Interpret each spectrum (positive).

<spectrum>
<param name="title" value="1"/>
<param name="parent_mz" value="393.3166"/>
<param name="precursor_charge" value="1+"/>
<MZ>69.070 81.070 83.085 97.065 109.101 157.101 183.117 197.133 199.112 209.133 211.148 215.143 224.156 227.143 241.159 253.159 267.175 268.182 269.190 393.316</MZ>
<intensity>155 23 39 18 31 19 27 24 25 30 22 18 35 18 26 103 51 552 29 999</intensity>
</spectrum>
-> Main product ions: 253.159 C18H21O+, 69.070 C5H9+. Tentatively Ergosta-4,6,8(14),22-tetraen-3-one, CC(C)C(C)C=CC(C)C1CCC2=C3C=CC4=CC(=O)CCC4(C)C3CCC21C (C28H40O, [M+H]+). Estimated probability 0.67. tR 5.7 min. Energy setting: 35.
Structure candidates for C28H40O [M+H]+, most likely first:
  Ergosta-4,6,8(14),22-tetraen-3-one, CC(C)C(C)C=CC(C)C1CCC2=C3C=CC4=CC(=O)CCC4(C)C3CCC21C 67%
  something else 33%

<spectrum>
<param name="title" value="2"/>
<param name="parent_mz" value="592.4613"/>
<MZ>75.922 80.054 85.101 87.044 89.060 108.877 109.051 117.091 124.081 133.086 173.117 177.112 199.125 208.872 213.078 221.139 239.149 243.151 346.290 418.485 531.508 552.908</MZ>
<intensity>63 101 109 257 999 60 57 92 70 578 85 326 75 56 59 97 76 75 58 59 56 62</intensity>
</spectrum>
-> Fragments with one fitting formula: 117.091 C6H13O2+, 89.060 C4H9O2+, 87.044 C4H7O2+, 85.101 C6H13+. Possible markers: 89.060 (polyethylene glycol unit). The spectrum may be mixed. tR 5.7 min. Energy setting: 35.

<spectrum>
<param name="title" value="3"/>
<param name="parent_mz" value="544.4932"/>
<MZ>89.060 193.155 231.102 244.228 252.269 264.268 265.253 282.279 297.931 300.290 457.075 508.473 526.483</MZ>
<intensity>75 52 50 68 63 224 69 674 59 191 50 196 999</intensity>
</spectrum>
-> Mass differences fit H2O to 526.483. Assigned ions: 526.483 C32H64NO4+, 508.473 C32H62NO3+, 300.290 C18H38NO2+, 282.279 C18H36NO+, 265.253 C18H33O+, 264.268 C18H34N+. Tentatively the lipid Cer 32:0;O4 (C32H65NO5, [M+H]+). Estimated probability 0.65. tR 5.7 min. Energy setting: 35.

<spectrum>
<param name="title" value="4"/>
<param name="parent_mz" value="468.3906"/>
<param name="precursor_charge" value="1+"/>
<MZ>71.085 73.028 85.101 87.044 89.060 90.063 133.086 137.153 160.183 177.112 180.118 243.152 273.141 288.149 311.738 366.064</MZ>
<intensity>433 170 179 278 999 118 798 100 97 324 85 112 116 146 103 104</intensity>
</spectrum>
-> Fragments: 87.044 C4H7O2+, 85.101 C6H13+, 71.085 C5H11+. Likely formula C24H50O7 ([M+NH4]+, ion C24H54NO7+). Estimated probability 0.72. tR 5.7 min. Energy setting: 35.
Structure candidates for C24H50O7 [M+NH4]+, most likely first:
  Hexaethylene glycol monododecyl ether, CCCCCCCCCCCCOCCOCCOCCOCCOCCOCCO 30%
  something else 70%

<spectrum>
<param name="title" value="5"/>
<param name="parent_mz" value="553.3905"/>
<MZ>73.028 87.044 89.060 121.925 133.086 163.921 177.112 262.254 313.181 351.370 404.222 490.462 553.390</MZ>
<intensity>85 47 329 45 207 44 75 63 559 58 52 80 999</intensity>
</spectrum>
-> Fragments with one fitting formula: 89.060 C4H9O2+, 87.044 C4H7O2+, 73.028 C3H5O2+. Possible markers: 89.060 (polyethylene glycol unit). tR 5.7 min. Energy setting: 35.

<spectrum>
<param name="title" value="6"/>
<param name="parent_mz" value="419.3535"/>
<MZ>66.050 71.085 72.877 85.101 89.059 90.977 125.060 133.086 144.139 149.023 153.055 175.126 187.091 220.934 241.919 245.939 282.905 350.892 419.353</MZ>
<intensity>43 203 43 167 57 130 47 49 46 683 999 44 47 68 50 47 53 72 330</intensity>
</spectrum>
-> Likely formula C27H46O3 ([M+H]+, ion C27H47O3+). This scan alone may not settle the call. Estimated probability 0.85. The spectrum may be mixed. tR 5.7 min. Energy setting: 35.
Structure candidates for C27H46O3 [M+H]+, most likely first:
  CCCCCCCCCCCCCCCCCCCCC1=CC(=O)C=C(OC)C1=O (in silico) 7%
  COc1c(O)cc(O)cc1CCC(C)CCCC(C)CCCC(C)CCC=C(C)C 3%
  something else 90%

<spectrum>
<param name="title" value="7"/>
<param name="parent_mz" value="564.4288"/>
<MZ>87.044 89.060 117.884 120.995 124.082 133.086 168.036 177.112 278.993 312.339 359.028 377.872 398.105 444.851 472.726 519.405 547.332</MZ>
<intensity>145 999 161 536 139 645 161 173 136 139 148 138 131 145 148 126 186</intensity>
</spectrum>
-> Tentatively Propanoic acid, 3,3'-sulfonylbis-, didodecyl ester, CCCCCCCCCCCCOC(=O)CCS(=O)(=O)CCC(=O)OCCCCCCCCCCCC or a related isomer (C30H58O6S, [M+NH4]+). This scan alone may not settle the call. Estimated probability 0.62. The spectrum may be mixed. tR 5.8 min. Energy setting: 35.
Structure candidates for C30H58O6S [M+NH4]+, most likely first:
  Propanoic acid, 3,3'-sulfonylbis-, didodecyl ester, CCCCCCCCCCCCOC(=O)CCS(=O)(=O)CCC(=O)OCCCCCCCCCCCC 62%
  something else 38%

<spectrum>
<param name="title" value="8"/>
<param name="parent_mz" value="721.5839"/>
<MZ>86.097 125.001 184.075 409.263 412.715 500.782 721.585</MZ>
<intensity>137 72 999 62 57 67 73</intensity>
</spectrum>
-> Likely formula C39H81N2O7P ([M+H]+, ion C39H82N2O7P+). This scan alone may not settle the call. Estimated probability 0.77. tR 5.8 min. Energy setting: 35.

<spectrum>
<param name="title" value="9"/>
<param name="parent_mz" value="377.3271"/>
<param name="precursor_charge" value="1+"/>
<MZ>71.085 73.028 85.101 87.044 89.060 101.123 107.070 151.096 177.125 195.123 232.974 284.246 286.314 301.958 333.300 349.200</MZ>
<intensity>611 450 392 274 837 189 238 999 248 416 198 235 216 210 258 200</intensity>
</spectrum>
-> Assigned ions: 195.123 C8H19O5+, 151.096 C6H15O4+, 73.028 C3H5O2+, 71.085 C5H11+. Likely formula C21H44O5 ([M+H]+, ion C21H45O5+). Estimated probability 0.71. tR 5.8 min. Energy setting: 35.
Structure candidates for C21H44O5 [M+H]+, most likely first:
  2-[2-[2-(2-tridecoxyethoxy)ethoxy]ethoxy]ethanol, CCCCCCCCCCCCCOCCOCCOCCOCCO 33%
  2-[2-[2-(2-tridecan-5-yloxyethoxy)ethoxy]ethoxy]ethanol, CCCCCCCCC(CCCC)OCCOCCOCCOCCO 8%
  2-[2-[2-(2-tridecan-7-yloxyethoxy)ethoxy]ethoxy]ethanol, CCCCCCC(CCCCCC)OCCOCCOCCOCCO 3%
  something else 56%

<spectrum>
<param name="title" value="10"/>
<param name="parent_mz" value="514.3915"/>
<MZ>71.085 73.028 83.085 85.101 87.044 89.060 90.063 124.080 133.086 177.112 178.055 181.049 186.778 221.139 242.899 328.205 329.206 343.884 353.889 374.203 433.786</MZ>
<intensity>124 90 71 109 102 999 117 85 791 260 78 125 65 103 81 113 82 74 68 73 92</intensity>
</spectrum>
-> Fragments with one fitting formula: 89.060 C4H9O2+, 87.044 C4H7O2+, 85.101 C6H13+, 73.028 C3H5O2+, 71.085 C5H11+. Possible markers: 89.060 (polyethylene glycol unit). The spectrum may be mixed. tR 5.8 min. Energy setting: 35.

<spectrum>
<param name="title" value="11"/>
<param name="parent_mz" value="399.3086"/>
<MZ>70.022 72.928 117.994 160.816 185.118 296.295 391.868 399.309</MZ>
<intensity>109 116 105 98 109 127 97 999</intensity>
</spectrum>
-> Ion formula probably C21H44NaO5+. Another ion of the same compound would help confirm this. tR 5.9 min. Energy setting: 35.

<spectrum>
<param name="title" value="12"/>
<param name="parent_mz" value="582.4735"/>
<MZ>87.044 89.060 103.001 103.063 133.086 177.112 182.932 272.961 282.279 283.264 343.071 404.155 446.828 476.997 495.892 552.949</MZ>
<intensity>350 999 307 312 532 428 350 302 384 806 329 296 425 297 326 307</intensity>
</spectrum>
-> Fragment formulas: 283.264 C18H35O2+, 282.279 C18H36NO+, 87.044 C4H7O2+. Ion formula probably C34H64NO6+. Estimated probability 0.54. tR 5.9 min. Energy setting: 35.

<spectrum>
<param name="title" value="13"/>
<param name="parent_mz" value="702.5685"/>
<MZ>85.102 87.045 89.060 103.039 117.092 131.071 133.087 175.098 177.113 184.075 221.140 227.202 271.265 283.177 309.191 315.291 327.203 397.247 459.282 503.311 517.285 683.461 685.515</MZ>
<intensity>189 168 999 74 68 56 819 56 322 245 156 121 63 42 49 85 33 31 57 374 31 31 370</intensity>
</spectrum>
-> Fragments with one fitting formula: 103.039 C4H7O3+, 89.060 C4H9O2+, 87.045 C4H7O2+, 85.102 C6H13+. Possible markers: 89.060 (polyethylene glycol unit). tR 5.9 min. Energy setting: 35.

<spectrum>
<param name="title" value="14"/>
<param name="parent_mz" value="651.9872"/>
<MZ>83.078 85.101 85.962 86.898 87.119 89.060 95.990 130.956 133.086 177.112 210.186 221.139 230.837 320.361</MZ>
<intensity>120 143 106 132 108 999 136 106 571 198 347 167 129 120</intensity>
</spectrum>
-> Fragments with one fitting formula: 89.060 C4H9O2+, 85.101 C6H13+. Possible markers: 89.060 (polyethylene glycol unit). The spectrum may be mixed. tR 5.9 min. Energy setting: 35.

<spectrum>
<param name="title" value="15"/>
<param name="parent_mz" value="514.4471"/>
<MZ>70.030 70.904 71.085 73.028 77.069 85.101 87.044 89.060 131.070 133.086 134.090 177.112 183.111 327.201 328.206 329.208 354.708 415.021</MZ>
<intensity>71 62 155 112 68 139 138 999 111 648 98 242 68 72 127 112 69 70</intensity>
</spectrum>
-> Fragments with one fitting formula: 89.060 C4H9O2+, 87.044 C4H7O2+, 85.101 C6H13+, 73.028 C3H5O2+, 71.085 C5H11+. Possible markers: 89.060 (polyethylene glycol unit). tR 5.9 min. Energy setting: 35.

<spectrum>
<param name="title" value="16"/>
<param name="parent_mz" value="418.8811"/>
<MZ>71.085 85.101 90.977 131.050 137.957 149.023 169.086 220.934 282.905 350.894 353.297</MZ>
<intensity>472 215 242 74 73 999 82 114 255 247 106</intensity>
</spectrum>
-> Fragments with one fitting formula: 85.101 C6H13+, 71.085 C5H11+. The spectrum may be mixed. tR 6.0 min. Energy setting: 35.

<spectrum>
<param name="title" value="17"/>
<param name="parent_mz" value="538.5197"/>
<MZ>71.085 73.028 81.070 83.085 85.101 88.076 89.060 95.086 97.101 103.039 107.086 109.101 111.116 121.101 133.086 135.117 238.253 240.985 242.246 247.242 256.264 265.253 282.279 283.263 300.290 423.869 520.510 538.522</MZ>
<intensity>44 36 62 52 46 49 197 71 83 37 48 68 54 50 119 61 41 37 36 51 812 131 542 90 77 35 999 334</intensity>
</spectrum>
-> Mass differences fit H2O to 520.510. Assigned ions: 520.510 C34H66NO2+, 282.279 C18H36NO+, 265.253 C18H33O+, 256.264 C16H34NO+. Likely formula C34H67NO3 ([M+H]+, ion C34H68NO3+). Class: Sphingolipids. Estimated probability 0.85. tR 6.0 min. Energy setting: 35.
Structure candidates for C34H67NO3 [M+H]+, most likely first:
  N-palmitoyl-3-ketodihydrosphingosine, CCCCCCCCCCCCCCCC(=O)NC(CO)C(=O)CCCCCCCCCCCCCCC 12%
  something else 88%

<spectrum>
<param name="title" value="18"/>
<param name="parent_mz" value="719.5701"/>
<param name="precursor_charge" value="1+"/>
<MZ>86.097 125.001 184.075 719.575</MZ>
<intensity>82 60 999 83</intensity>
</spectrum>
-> Ion formula probably C39H80N2O7P+. This scan alone may not settle the call. tR 6.0 min. Energy setting: 35.

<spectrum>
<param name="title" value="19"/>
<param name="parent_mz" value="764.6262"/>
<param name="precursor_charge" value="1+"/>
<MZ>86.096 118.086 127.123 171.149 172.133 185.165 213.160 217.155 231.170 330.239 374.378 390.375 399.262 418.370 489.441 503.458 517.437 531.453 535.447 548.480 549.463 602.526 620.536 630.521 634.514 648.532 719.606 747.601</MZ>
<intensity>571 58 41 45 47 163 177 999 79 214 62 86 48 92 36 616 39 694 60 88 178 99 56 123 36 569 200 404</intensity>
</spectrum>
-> Mass differences fit CH3NO to 719.606. Assigned ions: 747.601 C43H79N4O6+, 531.453 C33H59N2O3+, 503.458 C32H59N2O2+, 330.239 C16H32N3O4+, 217.155 C10H21N2O3+, 86.096 C5H12N+. Ion formula probably C43H82N5O6+. Estimated probability 0.53. tR 6.0 min. Energy setting: 35.

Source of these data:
Organism: Homo sapiens
Mass spectrometer: Obitrap ID-X Tribrid
Time: 834 days post-mortem
Method: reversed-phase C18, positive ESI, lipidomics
Clinical group: deceased body donor
Decomposition stage: Skeletonised
Material: tibial bone
Project: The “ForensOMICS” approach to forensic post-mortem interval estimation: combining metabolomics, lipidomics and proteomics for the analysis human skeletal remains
